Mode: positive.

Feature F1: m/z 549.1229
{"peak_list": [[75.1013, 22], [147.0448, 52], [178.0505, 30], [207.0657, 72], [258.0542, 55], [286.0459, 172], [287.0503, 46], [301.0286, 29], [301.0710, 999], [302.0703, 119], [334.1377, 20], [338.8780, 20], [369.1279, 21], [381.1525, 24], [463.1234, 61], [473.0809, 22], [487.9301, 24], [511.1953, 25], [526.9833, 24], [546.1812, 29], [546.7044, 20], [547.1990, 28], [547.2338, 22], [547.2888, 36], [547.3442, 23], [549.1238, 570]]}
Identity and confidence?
Ion formula probably C25H25O14+. Estimated probability 0.89. Eluted at 3.3 min.
Annotated peaks: 147.0448 = C9H7O2+; 207.0657 = C11H11O4+; 301.0710 = C16H13O6+; 463.1234 = C22H23O11+ loss of C3H2O3; 549.1238 = C25H25O14+ (precursor)
Structure candidates for C25H24O14 [M+H]+, most likely first: COc1c(OC2OC(COC(=O)CC(=O)O)C(O)C(O)C2O)cc2oc(-c3ccc(O)cc3)cc(=O)c2c1O 10%; COc1c(OC2OC(COC(=O)CC(=O)O)C(O)C(O)C2O)cc2occ(-c3ccc(O)cc3)c(=O)c2c1O 10%; not listed 80%

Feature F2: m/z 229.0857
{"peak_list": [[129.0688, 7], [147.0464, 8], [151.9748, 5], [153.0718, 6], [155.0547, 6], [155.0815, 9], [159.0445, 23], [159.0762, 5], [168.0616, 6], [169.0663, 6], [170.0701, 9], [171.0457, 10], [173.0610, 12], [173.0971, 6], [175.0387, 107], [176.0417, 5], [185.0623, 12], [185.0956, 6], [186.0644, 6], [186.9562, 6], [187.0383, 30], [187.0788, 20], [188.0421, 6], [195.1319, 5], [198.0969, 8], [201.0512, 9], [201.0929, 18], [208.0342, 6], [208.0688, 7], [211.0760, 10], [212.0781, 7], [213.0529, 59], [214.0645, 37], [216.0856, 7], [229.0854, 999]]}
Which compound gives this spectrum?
Likely formula C14H12O3 ([M+H]+, ion C14H13O3+). Likely class: Coumarins and derivatives. This scan alone may not settle the call. Estimated probability 0.80. Eluted at 3.7 min.
Annotated peaks: 129.0688 = C10H9+; 159.0445 = C10H7O2+ loss of C4H6O; 173.0610 = C11H9O2+ loss of C3H4O; 173.0971 = C12H13O+ loss of C2O2; 175.0387 = C10H7O3+ loss of C4H6; 185.0956 = C13H13O+ loss of CO2; 187.0383 = C11H7O3+ loss of C3H6; 211.0760 = C14H11O2+ loss of H2O; 213.0529 = C13H9O3+ loss of CH4; 229.0854 = C14H13O3+ (precursor)
Structure candidates for C14H12O3 [M+H]+, most likely first: Seselin, CC1(C)C=Cc2c(ccc3ccc(=O)oc23)O1 8%; angenomalin, C=C(C)C1Cc2c(ccc3ccc(=O)oc23)O1 7%; not listed 85%

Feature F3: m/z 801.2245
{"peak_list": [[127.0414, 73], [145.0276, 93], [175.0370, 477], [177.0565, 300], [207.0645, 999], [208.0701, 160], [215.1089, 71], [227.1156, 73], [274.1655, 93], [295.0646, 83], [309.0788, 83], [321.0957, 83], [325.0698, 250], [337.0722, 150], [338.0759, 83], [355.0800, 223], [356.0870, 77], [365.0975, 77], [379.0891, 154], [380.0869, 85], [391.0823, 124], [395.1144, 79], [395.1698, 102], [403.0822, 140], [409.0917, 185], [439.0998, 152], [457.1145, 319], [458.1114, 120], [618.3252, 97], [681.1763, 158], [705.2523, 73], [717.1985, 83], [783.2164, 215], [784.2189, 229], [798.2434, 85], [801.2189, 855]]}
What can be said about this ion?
Tentatively COc1cc(C=CC(=O)OC2C(c3c(O)c(C4OC(CO)C(O)C(O)C4O)c4oc(-c5ccc(O)cc5)cc(=O)c4c3O)OC(CO)C(O)C2O)cc(OC)c1O or a related isomer (C38H40O19, [M+H]+). Likely class: Flavonoids. Estimated probability 0.51. Eluted at 3.2 min.
Annotated peaks: 145.0276 = C9H5O2+; 207.0645 = C11H11O4+; 295.0646 = C10H15O10+; 309.0788 = C11H17O10+; 321.0957 = C16H17O7+; 325.0698 = C18H13O6+; 337.0722 = C19H13O6+; 355.0800 = C19H15O7+; 379.0891 = C14H19O12+; 391.0823 = C22H15O7+; 395.1698 = C20H27O8+; 403.0822 = C23H15O7+; 409.0917 = C22H17O8+; 681.1763 = C34H33O15+; 717.1985 = C34H37O17+ loss of C4H4O2; 783.2164 = C38H39O18+ loss of H2O; 801.2189 = C38H41O19+ (precursor)
Structure candidates for C38H40O19 [M+H]+, most likely first: COc1cc(C=CC(=O)OC2C(c3c(O)c(C4OC(CO)C(O)C(O)C4O)c(O)c4c(=O)cc(-c5ccc(O)cc5)oc34)OC(CO)C(O)C2O)cc(OC)c1O 14%; COc1cc(C=CC(=O)OC2C(c3c(O)c(C4OC(CO)C(O)C(O)C4O)c4oc(-c5ccc(O)cc5)cc(=O)c4c3O)OC(CO)C(O)C2O)cc(OC)c1O 9%; not listed 77%

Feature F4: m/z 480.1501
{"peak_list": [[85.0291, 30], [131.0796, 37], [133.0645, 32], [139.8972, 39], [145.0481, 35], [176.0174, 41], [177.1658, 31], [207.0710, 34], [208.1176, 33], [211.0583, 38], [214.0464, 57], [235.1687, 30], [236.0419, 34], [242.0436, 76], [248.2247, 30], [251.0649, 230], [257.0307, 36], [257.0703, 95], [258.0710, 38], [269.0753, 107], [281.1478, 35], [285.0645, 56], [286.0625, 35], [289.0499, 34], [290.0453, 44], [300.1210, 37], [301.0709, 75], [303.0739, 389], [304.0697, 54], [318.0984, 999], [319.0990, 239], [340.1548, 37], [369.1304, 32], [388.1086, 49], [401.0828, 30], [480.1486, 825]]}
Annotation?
Likely formula C22H25NO11 ([M+H]+, ion C22H26NO11+). Estimated probability 0.82. Eluted at 3.3 min.
Annotated peaks: 176.0174 = C5H6NO6+; 242.0436 = C13H8NO4+; 301.0709 = C16H13O6+; 318.0984 = C16H16NO6+; 480.1486 = C22H26NO11+ (precursor)

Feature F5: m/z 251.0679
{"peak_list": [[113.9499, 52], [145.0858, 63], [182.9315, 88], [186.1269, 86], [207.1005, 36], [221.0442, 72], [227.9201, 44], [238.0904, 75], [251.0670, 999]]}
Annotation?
Composition C14H12NaO3+; not identified further. Another ion of the same compound would help confirm this. Eluted at 3.8 min.

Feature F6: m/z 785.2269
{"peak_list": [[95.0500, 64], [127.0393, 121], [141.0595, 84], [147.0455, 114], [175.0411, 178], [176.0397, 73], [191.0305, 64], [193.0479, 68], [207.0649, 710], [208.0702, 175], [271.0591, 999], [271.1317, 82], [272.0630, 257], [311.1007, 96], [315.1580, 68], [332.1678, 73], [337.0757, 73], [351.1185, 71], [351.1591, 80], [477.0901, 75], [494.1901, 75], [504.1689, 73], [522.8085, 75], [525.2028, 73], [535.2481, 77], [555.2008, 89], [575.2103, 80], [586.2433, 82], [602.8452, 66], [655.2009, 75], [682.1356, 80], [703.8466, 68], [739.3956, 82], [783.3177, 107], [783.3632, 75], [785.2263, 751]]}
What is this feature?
Ion formula probably C38H41O18+. Estimated probability 0.60. Eluted at 3.7 min.
Annotated peaks: 95.0500 = C6H7O+; 127.0393 = C6H7O3+; 193.0479 = C10H9O4+; 207.0649 = C11H11O4+; 271.0591 = C15H11O5+; 271.1317 = C17H19O3+; 315.1580 = C19H23O4+; 337.0757 = C12H17O11+; 351.1185 = C28H15+; 351.1591 = C22H23O4+; 477.0901 = C18H21O15+; 555.2008 = C33H31O8+; 655.2009 = C33H35O14+; 785.2263 = C38H41O18+ (precursor)
Structure candidates for C38H40O18 [M+H]+, most likely first: CC(=O)OCC1OC(Oc2cc(=O)cc3oc(-c4ccc(O)cc4)c(OC4OC(COC(O)C=Cc5ccc(O)cc5)C(O)C(O)C4O)cc2-3)C(O)C(O)C1O 14%; COc1cc(C=CC(=O)OCC2OC(Oc3cc4oc(-c5ccc(O)cc5)cc(=O)c4cc3C3OC(CO)C(O)C(O)C3O)C(O)C(O)C2O)cc(OC)c1O 3%; not listed 83%

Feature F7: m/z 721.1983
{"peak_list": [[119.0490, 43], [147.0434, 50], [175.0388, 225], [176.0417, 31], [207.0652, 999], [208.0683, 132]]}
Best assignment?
Ion formula probably C33H37O18+. Estimated probability 0.67. Eluted at 3.6 min.
Annotated peaks: 119.0490 = C8H7O+; 147.0434 = C9H7O2+; 175.0388 = C10H7O3+; 207.0652 = C11H11O4+

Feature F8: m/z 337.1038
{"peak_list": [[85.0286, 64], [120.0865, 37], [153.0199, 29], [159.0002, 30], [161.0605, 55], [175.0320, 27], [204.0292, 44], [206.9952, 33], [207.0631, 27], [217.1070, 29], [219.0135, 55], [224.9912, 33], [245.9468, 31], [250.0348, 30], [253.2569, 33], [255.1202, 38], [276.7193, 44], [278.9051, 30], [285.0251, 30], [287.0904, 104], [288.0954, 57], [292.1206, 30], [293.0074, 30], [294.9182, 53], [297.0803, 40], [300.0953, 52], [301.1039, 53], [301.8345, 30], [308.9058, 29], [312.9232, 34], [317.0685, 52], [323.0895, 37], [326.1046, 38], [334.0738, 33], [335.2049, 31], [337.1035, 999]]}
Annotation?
Ion formula probably C20H17O5+. This scan alone may not settle the call. Eluted at 3.6 min.

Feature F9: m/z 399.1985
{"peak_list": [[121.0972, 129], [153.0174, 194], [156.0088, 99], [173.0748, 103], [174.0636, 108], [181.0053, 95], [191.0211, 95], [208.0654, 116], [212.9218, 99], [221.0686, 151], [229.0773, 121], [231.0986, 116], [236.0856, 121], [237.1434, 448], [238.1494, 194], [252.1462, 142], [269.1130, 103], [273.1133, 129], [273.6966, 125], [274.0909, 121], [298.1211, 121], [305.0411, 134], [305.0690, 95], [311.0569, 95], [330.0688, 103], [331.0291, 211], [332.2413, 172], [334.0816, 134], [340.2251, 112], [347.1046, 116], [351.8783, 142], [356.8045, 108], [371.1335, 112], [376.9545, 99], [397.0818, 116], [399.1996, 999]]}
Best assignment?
Composition C18H32NaO8+; not identified further. This scan alone may not settle the call. Some main peaks are unassigned, so the spectrum may be mixed. Eluted at 3.5 min.

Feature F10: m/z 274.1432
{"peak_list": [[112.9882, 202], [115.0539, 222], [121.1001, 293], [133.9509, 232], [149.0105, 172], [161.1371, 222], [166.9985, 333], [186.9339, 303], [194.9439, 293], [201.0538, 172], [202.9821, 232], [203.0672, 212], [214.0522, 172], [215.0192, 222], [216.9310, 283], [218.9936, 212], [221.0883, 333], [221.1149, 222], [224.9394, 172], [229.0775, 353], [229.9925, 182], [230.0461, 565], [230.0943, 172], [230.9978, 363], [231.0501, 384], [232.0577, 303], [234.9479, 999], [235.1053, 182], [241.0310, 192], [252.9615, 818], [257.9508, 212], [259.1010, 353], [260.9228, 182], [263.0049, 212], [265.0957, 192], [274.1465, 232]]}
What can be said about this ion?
Ion formula probably C16H20NO3+. This scan alone may not settle the call. Eluted at 3.5 min.

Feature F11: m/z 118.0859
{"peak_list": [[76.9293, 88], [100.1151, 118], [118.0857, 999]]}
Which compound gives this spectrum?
Ion formula probably C5H12NO2+. This scan alone may not settle the call. Eluted at 3.3 min.

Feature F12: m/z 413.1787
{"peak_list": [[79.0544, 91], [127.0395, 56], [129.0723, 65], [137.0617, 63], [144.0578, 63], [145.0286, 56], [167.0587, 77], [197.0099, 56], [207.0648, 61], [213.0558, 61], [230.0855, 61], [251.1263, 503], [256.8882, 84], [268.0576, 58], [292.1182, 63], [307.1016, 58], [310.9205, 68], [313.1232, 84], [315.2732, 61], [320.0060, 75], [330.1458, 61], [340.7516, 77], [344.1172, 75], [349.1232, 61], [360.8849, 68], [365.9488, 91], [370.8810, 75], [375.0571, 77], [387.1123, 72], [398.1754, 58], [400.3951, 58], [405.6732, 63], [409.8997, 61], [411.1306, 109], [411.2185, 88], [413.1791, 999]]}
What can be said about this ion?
Ion formula probably C20H29O9+. This scan alone may not settle the call. Eluted at 3.4 min.

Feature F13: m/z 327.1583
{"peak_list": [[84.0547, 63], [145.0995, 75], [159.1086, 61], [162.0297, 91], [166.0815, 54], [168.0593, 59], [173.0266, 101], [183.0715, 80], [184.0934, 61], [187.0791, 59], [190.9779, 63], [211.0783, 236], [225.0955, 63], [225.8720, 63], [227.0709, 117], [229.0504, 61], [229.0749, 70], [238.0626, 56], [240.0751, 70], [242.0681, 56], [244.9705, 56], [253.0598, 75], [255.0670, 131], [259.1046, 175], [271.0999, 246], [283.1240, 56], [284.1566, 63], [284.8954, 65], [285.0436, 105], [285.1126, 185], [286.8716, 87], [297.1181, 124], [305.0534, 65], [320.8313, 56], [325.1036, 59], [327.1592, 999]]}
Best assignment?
Ion formula probably C20H23O4+. Eluted at 3.7 min.

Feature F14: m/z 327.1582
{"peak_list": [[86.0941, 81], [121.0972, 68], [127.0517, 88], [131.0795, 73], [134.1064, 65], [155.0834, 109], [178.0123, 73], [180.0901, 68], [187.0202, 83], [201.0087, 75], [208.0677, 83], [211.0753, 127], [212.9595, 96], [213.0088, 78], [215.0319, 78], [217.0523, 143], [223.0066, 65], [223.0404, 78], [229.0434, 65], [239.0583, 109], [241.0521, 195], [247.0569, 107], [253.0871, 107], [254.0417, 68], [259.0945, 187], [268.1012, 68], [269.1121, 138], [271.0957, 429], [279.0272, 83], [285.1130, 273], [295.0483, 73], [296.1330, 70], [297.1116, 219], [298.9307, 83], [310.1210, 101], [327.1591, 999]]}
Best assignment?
Likely formula C20H22O4 ([M+H]+, ion C20H23O4+). Eluted at 3.3 min.

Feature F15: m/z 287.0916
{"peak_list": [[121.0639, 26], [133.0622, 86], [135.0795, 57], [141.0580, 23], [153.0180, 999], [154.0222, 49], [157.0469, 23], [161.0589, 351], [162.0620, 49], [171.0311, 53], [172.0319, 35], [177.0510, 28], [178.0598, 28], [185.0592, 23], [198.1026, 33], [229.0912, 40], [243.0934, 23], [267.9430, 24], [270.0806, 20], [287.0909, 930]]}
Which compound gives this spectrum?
Likely isosakuranetin, COc1ccc(C2CC(=O)c3c(O)cc(O)cc3O2)cc1 (C16H14O5, [M+H]+). Likely class: Flavonoids. Estimated probability 0.87. Eluted at 3.6 min.
Annotated peaks: 135.0795 = C9H11O+; 153.0180 = C7H5O4+; 161.0589 = C10H9O2+; 287.0909 = C16H15O5+ (precursor)
Structure candidates for C16H14O5 [M+H]+, most likely first: isosakuranetin, COc1ccc(C2CC(=O)c3c(O)cc(O)cc3O2)cc1 87%; not listed 13%

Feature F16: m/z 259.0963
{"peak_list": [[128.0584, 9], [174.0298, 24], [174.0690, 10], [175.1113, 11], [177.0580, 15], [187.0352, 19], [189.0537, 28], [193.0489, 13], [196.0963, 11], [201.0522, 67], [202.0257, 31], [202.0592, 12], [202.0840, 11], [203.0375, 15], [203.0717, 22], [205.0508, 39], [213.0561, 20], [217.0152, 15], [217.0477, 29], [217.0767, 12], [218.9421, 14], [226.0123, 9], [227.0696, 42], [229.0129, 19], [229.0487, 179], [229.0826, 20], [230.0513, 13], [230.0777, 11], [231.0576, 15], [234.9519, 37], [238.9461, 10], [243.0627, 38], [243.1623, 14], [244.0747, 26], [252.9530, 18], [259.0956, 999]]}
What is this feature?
Likely formula C15H14O4 ([M+H]+, ion C15H15O4+). Estimated probability 0.83. Eluted at 3.5 min.
Annotated peaks: 175.1113 = C12H15O+ loss of C3O3; 189.0537 = C11H9O3+ loss of C4H6O; 193.0489 = C10H9O4+ loss of C5H6; 203.0717 = C12H11O3+ loss of C3H4O; 205.0508 = C11H9O4+ loss of C4H6; 213.0561 = C13H9O3+ loss of C2H6O; 217.0477 = C12H9O4+ loss of C3H6; 227.0696 = C14H11O3+ loss of CH4O; 229.0487 = C13H9O4+ loss of C2H6; 243.0627 = C14H11O4+ loss of CH4; 259.0956 = C15H15O4+ (precursor)
Structure candidates for C15H14O4 [M+H]+, most likely first: Xanthoxyletin, COc1c2c(cc3oc(=O)ccc13)OC(C)(C)C=C2 24%; 5-Methoxyseselin, COc1cc2c(c3oc(=O)ccc13)C=CC(C)(C)O2 7%; not listed 69%

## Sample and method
Source: Citrus sinensis
Mass spectrometer: maXis 4G
Preparation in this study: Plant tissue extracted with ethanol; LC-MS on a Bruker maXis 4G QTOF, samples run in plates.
This injection: material: Leaf; strain: Ruby Red; genotype: rootstock: 897 (Cleo x Flying Dragon Trifoliate); health: Sick; hlb disease rating: 4
Project: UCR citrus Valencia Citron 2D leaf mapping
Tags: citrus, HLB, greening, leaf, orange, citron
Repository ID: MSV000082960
